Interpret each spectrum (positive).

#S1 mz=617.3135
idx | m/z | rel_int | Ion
1 | 107.050 | 11 | C7H7O+
2 | 149.097 | 8 | C10H13O+
3 | 161.099 | 11 | 
4 | 247.151 | 11 | C12H23O5+
5 | 251.142 | 9 | 
6 | 265.161 | 19 | 
7 | 275.145 | 9 | 
8 | 283.172 | 15 | 
9 | 293.156 | 44 | 
10 | 294.159 | 10 | 
11 | 311.167 | 100 | 
12 | 312.171 | 25 | 
13 | 329.175 | 11 | 
14 | 351.160 | 18 | 
15 | 433.200 | 9 | 
16 | 517.255 | 42 | 
17 | 518.258 | 13 | 
18 | 617.309 | 48 | C35H46NaO8+ (precursor)
Call: C35H46NaO8+; most likely C35H46O8 as [M+Na]+. No structure assigned. This ion alone may not settle the call. Elutes at 10.2 min.

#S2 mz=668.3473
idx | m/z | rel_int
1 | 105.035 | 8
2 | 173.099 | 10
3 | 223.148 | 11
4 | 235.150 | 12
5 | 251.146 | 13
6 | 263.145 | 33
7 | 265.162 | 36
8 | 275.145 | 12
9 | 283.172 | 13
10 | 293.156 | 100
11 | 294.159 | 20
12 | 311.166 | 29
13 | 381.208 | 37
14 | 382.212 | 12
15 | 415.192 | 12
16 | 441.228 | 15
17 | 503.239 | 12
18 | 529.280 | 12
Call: Formula candidates: C34H54NO10S+ (100% of fragment height). Elutes at 10.3 min.

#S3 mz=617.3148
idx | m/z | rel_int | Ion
1 | 107.051 | 25 | C7H7O+
2 | 107.087 | 10 | C8H11+
3 | 149.098 | 13 | 
4 | 237.164 | 13 | C18H21+
5 | 247.149 | 13 | C19H19+
6 | 251.147 | 11 | C11H23O6+
7 | 265.161 | 31 | C19H21O+
8 | 275.145 | 17 | 
9 | 283.171 | 22 | C19H23O2+
10 | 293.155 | 46 | 
11 | 311.166 | 100 | 
12 | 312.171 | 19 | 
13 | 329.176 | 14 | C20H25O4+
14 | 351.157 | 21 | 
15 | 433.204 | 15 | C27H29O5+ (C8H17NaO3 lost)
16 | 517.255 | 49 | 
17 | 518.261 | 15 | 
18 | 617.309 | 54 | C35H46NaO8+ (precursor)
Call: Best ion formula, uncertain: C35H46NaO8+. This ion alone may not settle the call. Elutes at 10.3 min.

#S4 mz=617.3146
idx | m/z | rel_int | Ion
1 | 105.035 | 10 | C7H5O+
2 | 107.050 | 17 | C7H7O+
3 | 161.098 | 10 | 
4 | 187.113 | 10 | C13H15O+
5 | 223.114 | 10 | 
6 | 247.150 | 22 | C19H19+
7 | 265.162 | 25 | C12H25O6+
8 | 275.147 | 13 | 
9 | 283.173 | 22 | C12H27O7+
10 | 293.155 | 61 | C20H21O2+
11 | 311.167 | 100 | 
12 | 312.168 | 21 | 
13 | 329.174 | 15 | 
14 | 351.162 | 17 | C22H23O4+
15 | 433.202 | 21 | 
16 | 517.258 | 47 | 
17 | 518.259 | 21 | 
18 | 617.307 | 52 | C35H46NaO8+ (precursor)
Call: C35H46NaO8+; most likely C35H46O8 as [M+Na]+. No structure assigned. This ion alone may not settle the call. Elutes at 10.3 min.

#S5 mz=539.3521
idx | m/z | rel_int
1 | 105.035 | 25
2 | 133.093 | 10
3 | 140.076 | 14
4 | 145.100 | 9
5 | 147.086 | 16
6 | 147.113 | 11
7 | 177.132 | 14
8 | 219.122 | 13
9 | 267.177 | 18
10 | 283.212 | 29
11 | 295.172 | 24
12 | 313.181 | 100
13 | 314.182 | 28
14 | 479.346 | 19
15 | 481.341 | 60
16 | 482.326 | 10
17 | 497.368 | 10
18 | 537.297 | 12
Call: Unknown. Elutes at 10.3 min.

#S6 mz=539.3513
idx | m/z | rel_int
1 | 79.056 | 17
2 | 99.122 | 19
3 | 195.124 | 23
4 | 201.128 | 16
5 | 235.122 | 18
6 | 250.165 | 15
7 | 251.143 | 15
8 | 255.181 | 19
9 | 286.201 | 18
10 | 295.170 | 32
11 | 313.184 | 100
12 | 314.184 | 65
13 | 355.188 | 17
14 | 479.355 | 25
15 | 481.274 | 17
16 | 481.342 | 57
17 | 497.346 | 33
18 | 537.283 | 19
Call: Low-mass fragments fit 79.056 C6H7+. Elutes at 10.3 min.

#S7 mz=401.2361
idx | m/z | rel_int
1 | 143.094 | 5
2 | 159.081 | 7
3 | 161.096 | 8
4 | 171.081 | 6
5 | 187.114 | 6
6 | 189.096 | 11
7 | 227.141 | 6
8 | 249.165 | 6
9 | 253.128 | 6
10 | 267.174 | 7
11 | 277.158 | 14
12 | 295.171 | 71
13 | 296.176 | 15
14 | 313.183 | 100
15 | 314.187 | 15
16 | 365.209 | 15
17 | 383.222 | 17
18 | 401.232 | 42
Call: Probably not a sample metabolite as such: calcium adduct ion, CaC18H39N3O2S+. Elutes at 10.4 min.

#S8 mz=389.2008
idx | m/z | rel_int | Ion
1 | 187.114 | 5 | 
2 | 211.112 | 9 | C15H15O+ (C7H14O5 lost)
3 | 239.108 | 7 | C16H15O2+ (C6H14O4 lost)
4 | 245.130 | 5 | C19H17+ (C3H12O6 lost)
5 | 251.104 | 5 | 
6 | 255.103 | 5 | C16H15O3+ (C6H14O3 lost)
7 | 265.160 | 14 | C19H21O+ (C3H8O5 lost)
8 | 267.141 | 21 | C18H19O2+ (C4H10O4 lost)
9 | 268.146 | 5 | 
10 | 283.167 | 12 | C19H23O2+ (C3H6O4 lost)
11 | 293.155 | 42 | C20H21O2+ (C2H8O4 lost)
12 | 294.153 | 9 | 
13 | 311.166 | 100 | C20H23O3+ (C2H6O3 lost)
14 | 312.168 | 23 | 
15 | 329.177 | 71 | C20H25O4+ (C2H4O2 lost)
16 | 330.178 | 12 | 
17 | 335.163 | 8 | C22H23O3+ (3 H2O lost)
18 | 389.197 | 15 | C22H29O6+ (precursor)
Call: C22H29O6+; most likely C22H28O6 as [M+H]+. No structure assigned. Likely class: Prenol lipids. Elutes at 10.4 min.

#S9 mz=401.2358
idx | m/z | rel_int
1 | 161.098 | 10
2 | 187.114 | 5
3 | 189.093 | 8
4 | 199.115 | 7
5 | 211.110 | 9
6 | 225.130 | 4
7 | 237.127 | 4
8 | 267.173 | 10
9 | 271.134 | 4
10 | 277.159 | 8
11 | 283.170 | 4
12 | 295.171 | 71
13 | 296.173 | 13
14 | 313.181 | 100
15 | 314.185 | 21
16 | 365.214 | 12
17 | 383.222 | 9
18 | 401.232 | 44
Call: Probably not a sample metabolite as such: calcium adduct ion, CaC18H39N3O2S+. Elutes at 10.4 min.

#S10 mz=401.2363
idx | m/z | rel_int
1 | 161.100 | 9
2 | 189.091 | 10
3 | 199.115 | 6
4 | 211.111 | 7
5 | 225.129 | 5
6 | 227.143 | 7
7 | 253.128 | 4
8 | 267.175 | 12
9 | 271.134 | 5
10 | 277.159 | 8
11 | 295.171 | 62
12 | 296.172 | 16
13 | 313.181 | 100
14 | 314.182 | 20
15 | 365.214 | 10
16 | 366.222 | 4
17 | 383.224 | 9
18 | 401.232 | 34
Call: Probably not a sample metabolite as such: calcium adduct ion, CaC18H39N3O2S+. Elutes at 10.4 min.

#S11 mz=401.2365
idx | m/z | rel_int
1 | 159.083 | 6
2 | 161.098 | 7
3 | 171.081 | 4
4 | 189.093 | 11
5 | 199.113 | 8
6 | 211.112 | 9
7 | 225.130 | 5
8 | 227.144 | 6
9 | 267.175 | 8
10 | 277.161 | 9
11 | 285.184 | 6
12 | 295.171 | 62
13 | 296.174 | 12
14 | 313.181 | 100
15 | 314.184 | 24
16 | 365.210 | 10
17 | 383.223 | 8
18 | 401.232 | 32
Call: Probably not a sample metabolite as such: calcium adduct ion, CaC18H39N3O2S+. Elutes at 10.4 min.

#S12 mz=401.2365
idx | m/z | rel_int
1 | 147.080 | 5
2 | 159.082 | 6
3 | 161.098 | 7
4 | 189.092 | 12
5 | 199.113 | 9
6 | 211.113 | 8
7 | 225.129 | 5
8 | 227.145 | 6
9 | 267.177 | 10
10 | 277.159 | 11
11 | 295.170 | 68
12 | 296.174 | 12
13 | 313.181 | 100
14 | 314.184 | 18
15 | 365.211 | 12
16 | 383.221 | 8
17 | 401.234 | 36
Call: Probably not a sample metabolite as such: calcium adduct ion, CaC18H39N3O2S+. Elutes at 10.4 min.

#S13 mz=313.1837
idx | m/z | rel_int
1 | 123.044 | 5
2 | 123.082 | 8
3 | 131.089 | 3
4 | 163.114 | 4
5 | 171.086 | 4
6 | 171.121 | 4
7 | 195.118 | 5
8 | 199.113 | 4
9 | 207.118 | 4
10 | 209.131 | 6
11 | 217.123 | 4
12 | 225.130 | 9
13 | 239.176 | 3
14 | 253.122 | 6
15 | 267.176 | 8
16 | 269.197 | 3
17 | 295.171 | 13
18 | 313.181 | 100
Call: Mass differences fit H2O to 295.171, CH2O2 to 267.176. Elutes at 10.4 min.

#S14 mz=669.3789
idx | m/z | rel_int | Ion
1 | 124.039 | 22 | C6H6NO2+
2 | 133.067 | 10 | 
3 | 173.095 | 11 | C12H13O+
4 | 175.111 | 17 | C12H15O+
5 | 247.146 | 15 | 
6 | 265.160 | 15 | C19H21O+
7 | 277.160 | 100 | C20H21O+
8 | 278.163 | 14 | 
9 | 295.175 | 36 | C13H27O7+
10 | 296.172 | 11 | C12H26NO7+
11 | 313.175 | 18 | C15H25N2O5+
12 | 337.178 | 14 | 
13 | 391.892 | 11 | 
14 | 418.204 | 11 | 
15 | 532.269 | 14 | 
16 | 610.323 | 17 | 
17 | 611.321 | 11 | C35H47O9+ (C2H6N2 lost)
18 | 669.372 | 68 | C37H53N2O9+ (precursor)
Call: Best ion formula, uncertain: C37H53N2O9+. This ion alone may not settle the call. Elutes at 10.5 min.

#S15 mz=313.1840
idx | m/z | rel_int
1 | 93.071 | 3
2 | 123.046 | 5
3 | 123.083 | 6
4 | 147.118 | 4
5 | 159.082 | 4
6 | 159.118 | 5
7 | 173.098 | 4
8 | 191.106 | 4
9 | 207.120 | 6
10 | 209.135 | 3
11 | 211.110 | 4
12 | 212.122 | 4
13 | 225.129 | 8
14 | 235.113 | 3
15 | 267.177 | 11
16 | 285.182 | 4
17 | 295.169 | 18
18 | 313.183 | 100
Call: Best ion formula, uncertain: C13H29O8+. May be an in-source fragment. Elutes at 10.5 min.

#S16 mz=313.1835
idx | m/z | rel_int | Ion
1 | 123.083 | 4 | 
2 | 157.108 | 3 | 
3 | 159.083 | 3 | 
4 | 163.112 | 6 | C11H15O+ (C9H10O2 lost)
5 | 171.083 | 6 | 
6 | 181.102 | 4 | C14H13+ (C6H12O3 lost)
7 | 197.136 | 5 | 
8 | 207.113 | 5 | 
9 | 211.113 | 6 | C15H15O+ (C5H10O2 lost)
10 | 217.128 | 3 | 
11 | 225.127 | 11 | C16H17O+ (C4H8O2 lost)
12 | 253.121 | 4 | C17H17O2+ (C3H8O lost)
13 | 267.180 | 9 | 
14 | 277.158 | 4 | C20H21O+ (2 H2O lost)
15 | 285.187 | 5 | C19H25O2+ (CO lost)
16 | 295.169 | 14 | C20H23O2+ (H2O lost)
17 | 296.172 | 4 | 
18 | 313.181 | 100 | C20H25O3+ (precursor)
Call: Best ion formula, uncertain: C20H25O3+. This scan alone may not settle the call. Elutes at 10.5 min.

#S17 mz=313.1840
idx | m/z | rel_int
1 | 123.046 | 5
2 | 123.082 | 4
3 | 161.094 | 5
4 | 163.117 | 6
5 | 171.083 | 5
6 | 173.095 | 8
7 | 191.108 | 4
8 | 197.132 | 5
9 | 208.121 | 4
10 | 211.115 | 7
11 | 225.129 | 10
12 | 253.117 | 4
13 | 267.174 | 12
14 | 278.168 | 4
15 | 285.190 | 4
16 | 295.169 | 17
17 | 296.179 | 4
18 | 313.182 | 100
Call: Best ion formula, uncertain: C13H29O8+. May be an in-source fragment. Elutes at 10.5 min.

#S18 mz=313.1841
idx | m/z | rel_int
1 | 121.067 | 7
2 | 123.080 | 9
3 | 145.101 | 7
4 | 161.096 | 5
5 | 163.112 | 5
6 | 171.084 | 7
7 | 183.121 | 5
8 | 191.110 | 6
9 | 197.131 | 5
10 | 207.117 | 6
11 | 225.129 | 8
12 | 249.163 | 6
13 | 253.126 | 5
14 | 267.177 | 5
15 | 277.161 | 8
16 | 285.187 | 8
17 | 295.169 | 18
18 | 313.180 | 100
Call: Mass differences fit CO to 285.187, 2 H2O to 277.161, CH2O2 to 267.177. Formula candidates: C17H29O3S+ (86% of fragment height). Elutes at 10.6 min.

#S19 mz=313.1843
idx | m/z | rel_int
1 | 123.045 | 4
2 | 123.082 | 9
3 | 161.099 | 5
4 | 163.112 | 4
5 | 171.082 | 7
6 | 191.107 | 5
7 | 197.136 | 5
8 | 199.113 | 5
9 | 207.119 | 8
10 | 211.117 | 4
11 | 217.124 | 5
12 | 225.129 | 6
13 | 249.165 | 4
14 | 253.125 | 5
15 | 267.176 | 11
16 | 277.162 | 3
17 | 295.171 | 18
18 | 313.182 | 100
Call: The ion is C13H29O8+. May be an in-source fragment. Elutes at 10.6 min.

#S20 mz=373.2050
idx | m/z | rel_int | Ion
1 | 123.081 | 6 | C8H11O+
2 | 131.089 | 4 | 
3 | 149.099 | 5 | 
4 | 171.118 | 6 | C13H15+
5 | 173.135 | 4 | 
6 | 189.128 | 7 | C13H17O+ (C9H12O4 lost)
7 | 199.115 | 9 | 
8 | 217.124 | 37 | C14H17O2+ (C8H12O3 lost)
9 | 253.127 | 5 | 
10 | 253.159 | 4 | C18H21O+ (C4H8O4 lost)
11 | 267.172 | 8 | C19H23O+ (C3H6O4 lost)
12 | 277.156 | 4 | C20H21O+ (C2H8O4 lost)
13 | 295.170 | 35 | C20H23O2+ (C2H6O3 lost)
14 | 296.172 | 7 | 
15 | 313.182 | 100 | C20H25O3+ (C2H4O2 lost)
16 | 313.230 | 5 | 
17 | 314.185 | 21 | 
18 | 355.195 | 6 | 
Call: C22H29O5+; most likely C22H28O5 as [M+H]+. No structure assigned. Elutes at 10.6 min.

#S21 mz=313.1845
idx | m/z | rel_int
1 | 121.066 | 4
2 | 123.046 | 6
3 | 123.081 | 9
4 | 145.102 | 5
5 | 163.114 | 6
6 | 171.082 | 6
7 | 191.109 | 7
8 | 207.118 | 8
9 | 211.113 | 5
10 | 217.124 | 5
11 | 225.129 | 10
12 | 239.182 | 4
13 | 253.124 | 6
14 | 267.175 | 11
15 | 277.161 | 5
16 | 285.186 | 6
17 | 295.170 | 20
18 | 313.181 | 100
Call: Mass differences fit 2 H2O to 277.161, C2H2O3 to 239.182. Formula candidates: C17H29O3S+ (96% of fragment height). If C17H29O3S+: fragments: 295.170 C17H27O2S+, 285.186 C16H29O2S+, 277.161 C17H25OS+, 267.175 C16H27OS+, 253.124 C14H21O2S+, 239.182 C15H27S+, 225.129 C13H21OS+, 211.113 C12H19OS+, 207.118 C13H19S+, 191.109 C9H19O2S+, 171.082 C9H15OS+, 163.114 C8H19OS+, 123.081 C8H11O+. Elutes at 10.6 min.

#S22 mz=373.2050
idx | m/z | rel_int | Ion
1 | 123.044 | 6 | C7H7O2+
2 | 123.081 | 8 | C8H11O+
3 | 133.101 | 5 | C10H13+
4 | 149.099 | 5 | 
5 | 159.083 | 5 | 
6 | 189.128 | 5 | C13H17O+ (C9H12O4 lost)
7 | 199.114 | 13 | 
8 | 217.124 | 36 | C14H17O2+ (C8H12O3 lost)
9 | 218.128 | 7 | 
10 | 253.126 | 7 | 
11 | 267.177 | 7 | C19H23O+ (C3H6O4 lost)
12 | 277.159 | 5 | C20H21O+ (C2H8O4 lost)
13 | 285.187 | 5 | C19H25O2+ (C3H4O3 lost)
14 | 295.172 | 46 | C20H23O2+ (C2H6O3 lost)
15 | 296.176 | 8 | 
16 | 313.182 | 100 | C20H25O3+ (C2H4O2 lost)
17 | 314.184 | 20 | 
18 | 355.190 | 7 | C22H27O4+ (H2O lost)
Call: C22H29O5+; most likely C22H28O5 as [M+H]+. No structure assigned. Elutes at 10.7 min.

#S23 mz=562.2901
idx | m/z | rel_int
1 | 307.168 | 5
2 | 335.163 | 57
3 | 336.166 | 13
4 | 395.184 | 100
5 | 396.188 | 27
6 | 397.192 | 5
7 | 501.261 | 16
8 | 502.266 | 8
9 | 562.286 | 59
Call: Formula candidates: C30H45NO7P+ (98% of fragment height). Elutes at 10.7 min.

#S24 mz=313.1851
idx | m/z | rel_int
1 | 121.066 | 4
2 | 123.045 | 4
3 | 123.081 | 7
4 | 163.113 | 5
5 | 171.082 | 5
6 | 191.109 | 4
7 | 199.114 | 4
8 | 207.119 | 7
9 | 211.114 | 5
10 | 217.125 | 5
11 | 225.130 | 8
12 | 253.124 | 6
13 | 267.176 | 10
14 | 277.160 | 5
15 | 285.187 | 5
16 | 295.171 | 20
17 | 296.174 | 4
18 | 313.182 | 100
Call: Formula candidates: C17H29O3S+ (96% of fragment height). If C17H29O3S+: peaks explained: 295.171 C17H27O2S+, 285.187 C16H29O2S+, 277.160 C17H25OS+, 267.176 C16H27OS+, 253.124 C14H21O2S+, 225.130 C13H21OS+, 217.125 C11H21O2S+, 211.114 C12H19OS+, 207.119 C13H19S+, 199.114 C11H19OS+, 191.109 C9H19O2S+, 163.113 C11H15O+, 123.081 C8H11O+, 123.045 C7H7O2+, 121.066 C8H9O+. Elutes at 10.7 min.

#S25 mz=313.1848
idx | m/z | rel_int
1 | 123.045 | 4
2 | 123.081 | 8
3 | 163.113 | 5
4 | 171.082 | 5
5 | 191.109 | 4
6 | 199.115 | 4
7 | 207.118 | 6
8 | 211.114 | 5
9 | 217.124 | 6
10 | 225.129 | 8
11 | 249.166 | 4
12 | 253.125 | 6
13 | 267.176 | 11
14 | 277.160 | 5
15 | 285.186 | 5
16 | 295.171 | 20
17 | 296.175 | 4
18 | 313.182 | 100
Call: Mass differences fit H2O to 295.171, CH2O2 + H2O to 249.166. Formula candidates: C17H29O3S+ (96% of fragment height). If C17H29O3S+: fragment formulas: 295.171 C17H27O2S+, 285.186 C16H29O2S+, 277.160 C17H25OS+, 267.176 C16H27OS+, 253.125 C14H21O2S+, 249.166 C16H25S+, 225.129 C13H21OS+, 211.114 C12H19OS+, 207.118 C13H19S+, 199.115 C11H19OS+, 191.109 C9H19O2S+, 163.113 C8H19OS+, 123.081 C8H11O+, 123.045 C7H7O2+. Elutes at 10.7 min.

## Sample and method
Mass spectrometer: Maxis II q-TOF
Preparation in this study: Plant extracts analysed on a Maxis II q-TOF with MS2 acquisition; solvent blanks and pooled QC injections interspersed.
Run type: pooled QC
Study: Various plant parts
